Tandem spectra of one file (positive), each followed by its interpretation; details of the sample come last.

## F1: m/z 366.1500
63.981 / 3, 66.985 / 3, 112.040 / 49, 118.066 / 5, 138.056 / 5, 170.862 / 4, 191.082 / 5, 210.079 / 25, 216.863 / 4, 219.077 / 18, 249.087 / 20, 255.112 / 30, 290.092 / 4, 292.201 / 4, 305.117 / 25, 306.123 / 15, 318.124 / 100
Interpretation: Fragments with one fitting formula: 118.066 C8H8N+, 112.040 C5H6NO2+. No confident formula. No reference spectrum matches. Retention 30.8 min.

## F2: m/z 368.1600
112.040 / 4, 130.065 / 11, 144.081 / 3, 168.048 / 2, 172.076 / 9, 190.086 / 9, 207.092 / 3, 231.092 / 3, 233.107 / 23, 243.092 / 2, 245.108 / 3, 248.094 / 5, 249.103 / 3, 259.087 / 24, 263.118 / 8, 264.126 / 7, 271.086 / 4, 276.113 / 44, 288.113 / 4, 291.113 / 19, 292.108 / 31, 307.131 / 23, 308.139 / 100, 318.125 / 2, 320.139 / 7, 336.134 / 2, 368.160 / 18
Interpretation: C20H22N3O4+; most likely C20H21N3O4 as [M+H]+. No structure assigned. Retention 30.8 min.
Assigned peaks: 368.160: C20H22N3O4+ (precursor) | 320.139: C19H18N3O2+ (CH4O2 lost) | 308.139: C18H18N3O2+ (C2H4O2 lost) | 307.131: C18H17N3O2+• | 292.108: C17H14N3O2+ (C3H8O2 lost) | 291.113: C18H15N2O2+ (C2H7NO2 lost) | 276.113: C17H14N3O+ (C3H8O3 lost) | 271.086: C18H11N2O+ (C2H11NO3 lost) | 263.118: C17H15N2O+ (C3H7NO3 lost) | 259.087: C17H11N2O+ (C3H11NO3 lost) | 248.094: C13H14NO4+ (C7H8N2 lost) | 233.107: C16H13N2+ (C4H9NO4 lost) | 190.086: C11H12NO2+ (C9H10N2O2 lost) | 172.076: C11H10NO+ (C9H12N2O3 lost) | 130.065: C9H8N+ | 112.040: C5H6NO2+

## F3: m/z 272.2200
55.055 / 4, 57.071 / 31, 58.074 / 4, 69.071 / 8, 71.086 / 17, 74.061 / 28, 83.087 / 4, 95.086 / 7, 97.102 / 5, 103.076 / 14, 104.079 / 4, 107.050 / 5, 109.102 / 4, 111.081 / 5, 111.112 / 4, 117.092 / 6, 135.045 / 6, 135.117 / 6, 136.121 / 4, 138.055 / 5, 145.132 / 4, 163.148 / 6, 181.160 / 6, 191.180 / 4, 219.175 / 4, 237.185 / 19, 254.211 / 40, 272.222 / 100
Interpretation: Fragments with one fitting formula: 71.086 C5H11+, 69.071 C5H9+. No confident formula. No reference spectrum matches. Retention 30.8 min.

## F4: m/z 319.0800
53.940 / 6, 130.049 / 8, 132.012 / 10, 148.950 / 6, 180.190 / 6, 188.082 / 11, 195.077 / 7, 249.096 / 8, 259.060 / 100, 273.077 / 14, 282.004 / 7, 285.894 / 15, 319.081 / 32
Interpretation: Ion formula probably C16H15O7+. Retention 30.8 min.
Assigned peaks: 319.081: C16H15O7+ (precursor) | 273.077: C15H13O5+ (CH2O2 lost) | 259.060: C14H11O5+ (C2H4O2 lost)

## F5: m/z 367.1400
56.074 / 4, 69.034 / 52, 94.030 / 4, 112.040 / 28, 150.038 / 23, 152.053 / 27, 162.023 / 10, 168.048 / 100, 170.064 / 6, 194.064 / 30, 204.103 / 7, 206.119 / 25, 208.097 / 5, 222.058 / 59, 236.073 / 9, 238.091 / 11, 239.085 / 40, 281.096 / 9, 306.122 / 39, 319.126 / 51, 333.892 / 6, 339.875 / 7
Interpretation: Fragments with one fitting formula: 112.040 C5H6NO2+, 69.034 C4H5O+. No confident formula. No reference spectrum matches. Retention 30.9 min.

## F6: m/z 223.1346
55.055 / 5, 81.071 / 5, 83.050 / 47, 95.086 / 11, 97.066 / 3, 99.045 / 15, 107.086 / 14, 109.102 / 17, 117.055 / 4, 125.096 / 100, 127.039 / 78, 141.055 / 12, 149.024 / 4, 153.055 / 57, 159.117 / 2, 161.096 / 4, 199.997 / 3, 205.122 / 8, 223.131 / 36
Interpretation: Ion formula C13H19O3+; adduct and structure open. This scan alone may not settle the call. Retention 30.9 min.
Assigned peaks: 223.131: C13H19O3+ (precursor) | 205.122: C13H17O2+ (H2O lost) | 161.096: C11H13O+ (C2H6O2 lost) | 153.055: C8H9O3+ (C5H10 lost) | 141.055: C7H9O3+ (C6H10 lost) | 127.039: C6H7O3+ (C7H12 lost) | 125.096: C8H13O+ (C5H6O2 lost) | 109.102: C8H13+ (C5H6O3 lost) | 107.086: C8H11+ (C5H8O3 lost) | 99.045: C5H7O2+ (C8H12O lost) | 95.086: C7H11+ (C6H8O3 lost) | 83.050: C5H7O+ (C8H12O2 lost) | 81.071: C6H9+ (C7H10O3 lost) | 55.055: C4H7+ (C9H12O3 lost)

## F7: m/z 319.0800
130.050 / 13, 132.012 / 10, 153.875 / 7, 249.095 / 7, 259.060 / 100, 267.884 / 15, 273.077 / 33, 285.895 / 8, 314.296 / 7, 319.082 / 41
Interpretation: Ion formula probably C16H15O7+. Retention 30.9 min.
Assigned peaks: 319.082: C16H15O7+ (precursor) | 273.077: C15H13O5+ (CH2O2 lost) | 259.060: C14H11O5+ (C2H4O2 lost)

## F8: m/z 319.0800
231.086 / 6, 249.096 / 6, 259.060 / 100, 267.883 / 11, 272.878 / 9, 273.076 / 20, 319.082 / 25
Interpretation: Ion formula probably C16H15O7+. Retention 30.9 min.
Assigned peaks: 319.082: C16H15O7+ (precursor) | 273.076: C15H13O5+ (CH2O2 lost) | 259.060: C14H11O5+ (C2H4O2 lost)

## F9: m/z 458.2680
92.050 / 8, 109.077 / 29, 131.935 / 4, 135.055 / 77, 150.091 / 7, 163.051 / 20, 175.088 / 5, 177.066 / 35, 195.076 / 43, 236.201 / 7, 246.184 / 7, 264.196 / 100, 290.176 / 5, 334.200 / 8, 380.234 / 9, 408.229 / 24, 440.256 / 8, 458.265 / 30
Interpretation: C25H36N3O5+; most likely C25H35N3O5 as [M+H]+. No structure assigned. Retention 30.9 min.
Assigned peaks: 458.265: C25H36N3O5+ (precursor) | 440.256: C25H34N3O4+ (H2O lost) | 408.229: C24H30N3O3+ (CH6O2 lost) | 380.234: C23H30N3O2+ (C2H6O3 lost) | 290.176: C17H24NO3+ (C8H12N2O2 lost) | 264.196: C16H26NO2+ (C9H10N2O3 lost) | 236.201: C15H26NO+ | 195.076: C9H11N2O3+ | 177.066: C9H9N2O2+ | 175.088: C10H11N2O+ | 163.051: C8H7N2O2+ | 150.091: C9H12NO+ | 135.055: C7H7N2O+ | 109.077: C6H9N2+ | 92.050: C6H6N+

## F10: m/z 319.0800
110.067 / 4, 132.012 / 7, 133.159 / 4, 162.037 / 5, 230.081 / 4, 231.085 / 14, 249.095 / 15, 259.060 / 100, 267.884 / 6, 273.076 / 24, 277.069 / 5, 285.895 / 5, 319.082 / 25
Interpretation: Ion formula probably C16H15O7+. Retention 30.9 min.
Assigned peaks: 319.082: C16H15O7+ (precursor) | 273.076: C15H13O5+ (CH2O2 lost) | 259.060: C14H11O5+ (C2H4O2 lost)

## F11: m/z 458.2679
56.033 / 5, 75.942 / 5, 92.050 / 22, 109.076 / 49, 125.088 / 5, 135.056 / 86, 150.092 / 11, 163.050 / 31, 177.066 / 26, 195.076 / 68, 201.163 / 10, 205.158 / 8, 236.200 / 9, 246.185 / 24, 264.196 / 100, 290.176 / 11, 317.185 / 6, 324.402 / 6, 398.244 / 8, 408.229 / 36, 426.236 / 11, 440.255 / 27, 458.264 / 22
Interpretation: C25H36N3O5+; most likely C25H35N3O5 as [M+H]+. No structure assigned. Retention 31.0 min.
Assigned peaks: 458.264: C25H36N3O5+ (precursor) | 440.255: C25H34N3O4+ (H2O lost) | 408.229: C24H30N3O3+ (CH6O2 lost) | 398.244: C23H32N3O3+ (C2H4O2 lost) | 317.185: C18H25N2O3+ (C7H11NO2 lost) | 290.176: C17H24NO3+ (C8H12N2O2 lost) | 264.196: C16H26NO2+ (C9H10N2O3 lost) | 246.185: C16H24NO+ | 205.158: C14H21O+ | 195.076: C9H11N2O3+ | 177.066: C9H9N2O2+ | 163.050: C8H7N2O2+ | 150.092: C9H12NO+ | 135.056: C7H7N2O+ | 109.076: C6H9N2+ | 92.050: C6H6N+

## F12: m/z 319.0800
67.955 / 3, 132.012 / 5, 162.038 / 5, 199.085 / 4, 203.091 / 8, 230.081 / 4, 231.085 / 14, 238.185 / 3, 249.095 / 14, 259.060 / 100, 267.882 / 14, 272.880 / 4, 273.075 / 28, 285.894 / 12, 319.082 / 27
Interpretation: Ion formula probably C16H15O7+. Retention 31.0 min.
Assigned peaks: 319.082: C16H15O7+ (precursor) | 273.075: C15H13O5+ (CH2O2 lost) | 259.060: C14H11O5+ (C2H4O2 lost)

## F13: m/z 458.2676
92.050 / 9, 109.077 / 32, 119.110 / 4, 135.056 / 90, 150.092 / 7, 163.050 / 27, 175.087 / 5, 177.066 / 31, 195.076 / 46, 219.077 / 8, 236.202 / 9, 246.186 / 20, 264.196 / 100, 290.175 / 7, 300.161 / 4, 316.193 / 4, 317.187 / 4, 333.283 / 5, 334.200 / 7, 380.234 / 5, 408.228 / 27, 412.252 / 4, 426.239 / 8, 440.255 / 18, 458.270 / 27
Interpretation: C25H36N3O5+; most likely C25H35N3O5 as [M+H]+. No structure assigned. Retention 31.0 min.
Assigned peaks: 458.270: C25H36N3O5+ (precursor) | 440.255: C25H34N3O4+ (H2O lost) | 426.239: C24H32N3O4+ (CH4O lost) | 408.228: C24H30N3O3+ (CH6O2 lost) | 380.234: C23H30N3O2+ (C2H6O3 lost) | 334.200: C19H28NO4+ (C6H8N2O lost) | 317.187: C18H25N2O3+ (C7H11NO2 lost) | 316.193: C19H26NO3+ (C6H10N2O2 lost) | 300.161: C18H22NO3+ (C7H14N2O2 lost) | 290.175: C17H24NO3+ (C8H12N2O2 lost) | 264.196: C16H26NO2+ (C9H10N2O3 lost) | 246.186: C16H24NO+ | 236.202: C15H26NO+ | 219.077: C11H11N2O3+ | 195.076: C9H11N2O3+ | 177.066: C9H9N2O2+ | 175.087: C10H11N2O+ | 163.050: C8H7N2O2+ | 150.092: C9H12NO+ | 135.056: C7H7N2O+ | 109.077: C6H9N2+ | 92.050: C6H6N+

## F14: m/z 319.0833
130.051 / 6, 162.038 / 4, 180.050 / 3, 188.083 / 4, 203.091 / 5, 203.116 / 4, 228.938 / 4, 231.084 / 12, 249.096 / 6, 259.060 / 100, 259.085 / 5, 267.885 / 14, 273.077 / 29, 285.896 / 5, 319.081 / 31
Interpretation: C16H15O7+; most likely C16H14O7 as [M+H]+. No structure assigned. Retention 31.0 min.
Assigned peaks: 319.081: C16H15O7+ (precursor) | 273.077: C15H13O5+ (CH2O2 lost) | 259.060: C14H11O5+ (C2H4O2 lost)

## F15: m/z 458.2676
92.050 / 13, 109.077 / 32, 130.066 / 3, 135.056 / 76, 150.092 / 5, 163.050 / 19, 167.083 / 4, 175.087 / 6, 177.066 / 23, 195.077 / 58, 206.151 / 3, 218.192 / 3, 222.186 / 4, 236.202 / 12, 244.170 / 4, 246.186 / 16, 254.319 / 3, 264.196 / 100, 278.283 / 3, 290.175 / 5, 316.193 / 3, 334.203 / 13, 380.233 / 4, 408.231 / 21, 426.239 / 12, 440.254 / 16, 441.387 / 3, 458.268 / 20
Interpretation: C25H36N3O5+; most likely C25H35N3O5 as [M+H]+. No structure assigned. Retention 31.0 min.
Assigned peaks: 458.268: C25H36N3O5+ (precursor) | 440.254: C25H34N3O4+ (H2O lost) | 426.239: C24H32N3O4+ (CH4O lost) | 408.231: C24H30N3O3+ (CH6O2 lost) | 334.203: C19H28NO4+ (C6H8N2O lost) | 290.175: C17H24NO3+ (C8H12N2O2 lost) | 264.196: C16H26NO2+ (C9H10N2O3 lost) | 246.186: C16H24NO+ | 236.202: C15H26NO+ | 195.077: C9H11N2O3+ | 177.066: C9H9N2O2+ | 175.087: C10H11N2O+ | 163.050: C8H7N2O2+ | 150.092: C9H12NO+ | 135.056: C7H7N2O+ | 109.077: C6H9N2+ | 92.050: C6H6N+

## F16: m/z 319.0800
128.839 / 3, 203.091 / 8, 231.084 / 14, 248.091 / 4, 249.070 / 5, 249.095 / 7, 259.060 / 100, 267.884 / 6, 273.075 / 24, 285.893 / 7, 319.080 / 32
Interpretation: Ion formula probably C16H15O7+. Retention 31.0 min.
Assigned peaks: 319.080: C16H15O7+ (precursor) | 273.075: C15H13O5+ (CH2O2 lost) | 259.060: C14H11O5+ (C2H4O2 lost)

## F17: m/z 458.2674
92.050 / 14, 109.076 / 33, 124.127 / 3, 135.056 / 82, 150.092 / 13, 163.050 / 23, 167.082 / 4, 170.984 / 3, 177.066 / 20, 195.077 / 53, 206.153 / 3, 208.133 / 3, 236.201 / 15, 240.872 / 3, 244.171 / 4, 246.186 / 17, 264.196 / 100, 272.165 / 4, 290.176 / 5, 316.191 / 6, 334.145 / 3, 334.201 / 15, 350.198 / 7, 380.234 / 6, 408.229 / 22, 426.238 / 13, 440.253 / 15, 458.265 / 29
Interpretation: C25H36N3O5+; most likely C25H35N3O5 as [M+H]+. No structure assigned. Retention 31.0 min.
Assigned peaks: 458.265: C25H36N3O5+ (precursor) | 426.238: C24H32N3O4+ (CH4O lost) | 408.229: C24H30N3O3+ (CH6O2 lost) | 380.234: C23H30N3O2+ (C2H6O3 lost) | 350.198: C19H28NO5+ (C6H8N2 lost) | 334.201: C19H28NO4+ (C6H8N2O lost) | 316.191: C19H26NO3+ (C6H10N2O2 lost) | 290.176: C17H24NO3+ (C8H12N2O2 lost) | 264.196: C16H26NO2+ (C9H10N2O3 lost) | 246.186: C16H24NO+ | 244.171: C16H22NO+ | 236.201: C15H26NO+ | 195.077: C9H11N2O3+ | 177.066: C9H9N2O2+ | 167.082: C8H11N2O2+ | 163.050: C8H7N2O2+ | 150.092: C9H12NO+ | 135.056: C7H7N2O+ | 109.076: C6H9N2+ | 92.050: C6H6N+

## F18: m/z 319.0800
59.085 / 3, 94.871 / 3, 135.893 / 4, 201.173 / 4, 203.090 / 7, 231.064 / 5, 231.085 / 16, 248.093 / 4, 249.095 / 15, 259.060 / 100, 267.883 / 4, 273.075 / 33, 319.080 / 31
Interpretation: Ion formula probably C16H15O7+. Retention 31.0 min.
Assigned peaks: 319.080: C16H15O7+ (precursor) | 273.075: C15H13O5+ (CH2O2 lost) | 259.060: C14H11O5+ (C2H4O2 lost)

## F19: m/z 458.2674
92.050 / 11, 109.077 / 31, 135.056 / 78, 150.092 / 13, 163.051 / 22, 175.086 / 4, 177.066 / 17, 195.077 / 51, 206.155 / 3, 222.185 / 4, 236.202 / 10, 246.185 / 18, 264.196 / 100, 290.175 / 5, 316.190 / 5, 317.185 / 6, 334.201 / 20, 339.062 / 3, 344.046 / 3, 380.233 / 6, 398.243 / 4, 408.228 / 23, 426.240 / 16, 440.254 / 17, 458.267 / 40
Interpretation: C25H36N3O5+; most likely C25H35N3O5 as [M+H]+. No structure assigned. Retention 31.0 min.
Assigned peaks: 458.267: C25H36N3O5+ (precursor) | 440.254: C25H34N3O4+ (H2O lost) | 426.240: C24H32N3O4+ (CH4O lost) | 408.228: C24H30N3O3+ (CH6O2 lost) | 380.233: C23H30N3O2+ (C2H6O3 lost) | 334.201: C19H28NO4+ (C6H8N2O lost) | 317.185: C18H25N2O3+ (C7H11NO2 lost) | 316.190: C19H26NO3+ (C6H10N2O2 lost) | 290.175: C17H24NO3+ (C8H12N2O2 lost) | 264.196: C16H26NO2+ (C9H10N2O3 lost) | 246.185: C16H24NO+ | 236.202: C15H26NO+ | 222.185: C14H24NO+ | 195.077: C9H11N2O3+ | 177.066: C9H9N2O2+ | 175.086: C10H11N2O+ | 163.051: C8H7N2O2+ | 150.092: C9H12NO+ | 135.056: C7H7N2O+ | 109.077: C6H9N2+ | 92.050: C6H6N+

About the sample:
Source: Streptomyces coelicolor
Acquired on: Diones UltiMate 3000
Preparation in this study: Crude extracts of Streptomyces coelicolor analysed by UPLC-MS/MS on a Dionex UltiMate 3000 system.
Dataset: Streptomyces data August 2019
MassIVE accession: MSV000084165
